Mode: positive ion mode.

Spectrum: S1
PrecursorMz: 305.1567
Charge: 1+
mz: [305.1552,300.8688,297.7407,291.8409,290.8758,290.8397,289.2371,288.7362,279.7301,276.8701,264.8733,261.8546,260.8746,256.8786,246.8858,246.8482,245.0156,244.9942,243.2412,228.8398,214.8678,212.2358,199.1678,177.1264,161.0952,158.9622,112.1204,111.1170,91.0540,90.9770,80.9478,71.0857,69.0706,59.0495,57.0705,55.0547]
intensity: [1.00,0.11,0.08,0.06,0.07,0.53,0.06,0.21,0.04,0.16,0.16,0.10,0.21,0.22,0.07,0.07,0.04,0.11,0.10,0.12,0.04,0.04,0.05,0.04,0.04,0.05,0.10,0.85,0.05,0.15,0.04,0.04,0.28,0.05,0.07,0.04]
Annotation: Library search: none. Formula: undetermined. Low-mass fragments fit 111.1170 C8H15+, 91.0540 C7H7+, 69.0706 C5H9+, 59.0495 C3H7O+, 57.0705 C4H9+. Elutes at 60.4 min.

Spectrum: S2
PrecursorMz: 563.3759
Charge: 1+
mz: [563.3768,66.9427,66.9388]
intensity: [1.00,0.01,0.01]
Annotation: Composition C27H56NaO10+; not identified further. This ion alone may not settle the call. Elutes at 60.4 min.

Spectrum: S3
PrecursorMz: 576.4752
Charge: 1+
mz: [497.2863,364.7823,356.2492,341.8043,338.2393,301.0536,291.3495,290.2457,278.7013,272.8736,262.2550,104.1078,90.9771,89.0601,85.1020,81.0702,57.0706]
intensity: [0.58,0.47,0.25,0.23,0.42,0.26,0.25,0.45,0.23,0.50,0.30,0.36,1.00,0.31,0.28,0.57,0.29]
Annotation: Composition C34H67KNO3+; not identified further. This ion alone may not settle the call. Elutes at 60.5 min.

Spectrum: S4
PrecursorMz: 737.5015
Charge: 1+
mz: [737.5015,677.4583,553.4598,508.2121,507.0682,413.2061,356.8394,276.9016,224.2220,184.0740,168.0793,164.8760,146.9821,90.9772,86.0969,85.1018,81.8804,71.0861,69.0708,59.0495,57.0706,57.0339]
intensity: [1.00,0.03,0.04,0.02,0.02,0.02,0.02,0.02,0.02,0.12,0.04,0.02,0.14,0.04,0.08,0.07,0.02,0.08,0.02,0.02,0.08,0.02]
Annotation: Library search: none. Formula: undetermined. Low-mass fragments fit 86.0969 C5H12N+, 85.1018 C6H13+, 71.0861 C5H11+, 59.0495 C3H7O+, 57.0706 C4H9+, 57.0339 C3H5O+. Elutes at 60.5 min.

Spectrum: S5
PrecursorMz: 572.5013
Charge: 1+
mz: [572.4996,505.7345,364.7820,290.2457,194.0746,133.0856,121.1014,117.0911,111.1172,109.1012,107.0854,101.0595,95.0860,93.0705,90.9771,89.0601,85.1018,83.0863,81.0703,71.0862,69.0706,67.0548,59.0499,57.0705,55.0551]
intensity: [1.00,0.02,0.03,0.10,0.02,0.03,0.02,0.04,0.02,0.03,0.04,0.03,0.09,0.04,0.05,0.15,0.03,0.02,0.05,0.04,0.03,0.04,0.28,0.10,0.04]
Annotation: Likely formula C35H67NO3 ([M+Na]+, ion C35H67NNaO3+). (p = 0.76). Elutes at 60.5 min.
Peaks: 572.4996 C35H67NNaO3+ (precursor) | 290.2457 C17H33NNaO+ | 121.1014 C9H13+ | 117.0911 C6H13O2+ | 111.1172 C8H15+ | 109.1012 C8H13+ | 107.0854 C8H11+ | 101.0595 C5H9O2+ | 95.0860 C7H11+ | 93.0705 C7H9+ | 85.1018 C6H13+ | 83.0863 C6H11+ | 81.0703 C6H9+ | 71.0862 C5H11+ | 69.0706 C5H9+ | 67.0548 C5H7+ | 59.0499 C3H7O+ | 57.0705 C4H9+ | 55.0551 C4H7+

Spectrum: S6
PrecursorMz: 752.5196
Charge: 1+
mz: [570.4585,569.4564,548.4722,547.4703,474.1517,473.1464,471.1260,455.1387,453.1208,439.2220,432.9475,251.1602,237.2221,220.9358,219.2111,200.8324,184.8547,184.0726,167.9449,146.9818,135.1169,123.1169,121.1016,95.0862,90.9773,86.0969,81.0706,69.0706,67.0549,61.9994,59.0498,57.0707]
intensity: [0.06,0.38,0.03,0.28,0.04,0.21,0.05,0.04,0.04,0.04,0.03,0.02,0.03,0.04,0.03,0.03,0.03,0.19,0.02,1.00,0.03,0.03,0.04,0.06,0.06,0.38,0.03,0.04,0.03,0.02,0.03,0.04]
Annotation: Composition C40H76NNaO8P+; not identified further. Class: Glycerophospholipids. (p = 0.93). Elutes at 60.5 min.
Peaks: 547.4703 C33H64NaO4+ | 439.2220 C21H37NaO6P+ | 184.0726 C9H12O4+• | 146.9818 C2H5NaO4P+ | 95.0862 C7H11+ | 86.0969 C5H12N+ | 69.0706 C5H9+

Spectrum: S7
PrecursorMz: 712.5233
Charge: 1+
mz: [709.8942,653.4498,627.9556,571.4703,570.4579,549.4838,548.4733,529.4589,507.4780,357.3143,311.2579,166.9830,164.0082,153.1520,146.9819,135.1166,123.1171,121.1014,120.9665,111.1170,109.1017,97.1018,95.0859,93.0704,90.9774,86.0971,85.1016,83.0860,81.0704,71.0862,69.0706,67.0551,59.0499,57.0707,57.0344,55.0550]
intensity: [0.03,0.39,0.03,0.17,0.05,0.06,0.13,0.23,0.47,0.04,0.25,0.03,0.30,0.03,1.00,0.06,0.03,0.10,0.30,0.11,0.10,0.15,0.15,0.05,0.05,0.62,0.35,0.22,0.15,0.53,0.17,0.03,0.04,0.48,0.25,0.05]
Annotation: Likely the lipid PC O-30:1 (C38H76NO7P, [M+Na]+). (p = 0.86). Elutes at 60.6 min.
Peaks: 529.4589 C33H62NaO3+ | 311.2579 C19H35O3+ | 164.0082 C2H8NNaO4P+ | 146.9819 C2H5NaO4P+ | 135.1166 C10H15+ | 121.1014 C9H13+ | 111.1170 C8H15+ | 109.1017 C8H13+ | 97.1018 C7H13+ | 95.0859 C7H11+ | 93.0704 C7H9+ | 86.0971 C5H12N+ | 85.1016 C6H13+ | 83.0860 C6H11+ | 81.0704 C6H9+ | 71.0862 C5H11+ | 69.0706 C5H9+ | 59.0499 C3H7O+ | 57.0707 C4H9+ | 57.0344 C3H5O+ | 55.0550 C4H7+

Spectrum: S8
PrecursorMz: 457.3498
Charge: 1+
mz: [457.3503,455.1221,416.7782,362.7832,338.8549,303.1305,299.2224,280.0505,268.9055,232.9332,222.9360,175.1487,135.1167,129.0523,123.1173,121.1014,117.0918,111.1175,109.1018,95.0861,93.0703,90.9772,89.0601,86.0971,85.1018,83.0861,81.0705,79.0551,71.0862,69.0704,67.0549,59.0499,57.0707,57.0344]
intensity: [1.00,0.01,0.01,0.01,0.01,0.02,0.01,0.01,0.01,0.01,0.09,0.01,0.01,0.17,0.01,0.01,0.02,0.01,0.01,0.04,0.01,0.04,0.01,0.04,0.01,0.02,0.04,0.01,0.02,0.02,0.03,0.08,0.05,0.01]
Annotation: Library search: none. Formula: undetermined. Low-mass fragments fit 135.1167 C10H15+, 123.1173 C9H15+, 121.1014 C9H13+, 117.0918 C6H13O2+, 111.1175 C8H15+, 109.1018 C8H13+, 95.0861 C7H11+, 93.0703 C7H9+, 89.0601 C4H9O2+, 86.0971 C5H12N+, 85.1018 C6H13+, 83.0861 C6H11+, 81.0705 C6H9+, 79.0551 C6H7+, 71.0862 C5H11+, 69.0704 C5H9+, 67.0549 C5H7+, 59.0499 C3H7O+, 57.0707 C4H9+. Commonly read as 86.0971 (leucine or isoleucine immonium), though other structures fit. Elutes at 60.7 min.

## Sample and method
Organism: Bathymodiolus azoricus
Mass spectrometer: Q Exactive
Preparation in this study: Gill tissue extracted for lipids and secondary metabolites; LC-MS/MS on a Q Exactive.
Material: gill tissue
Title: Bathymodiolus comp
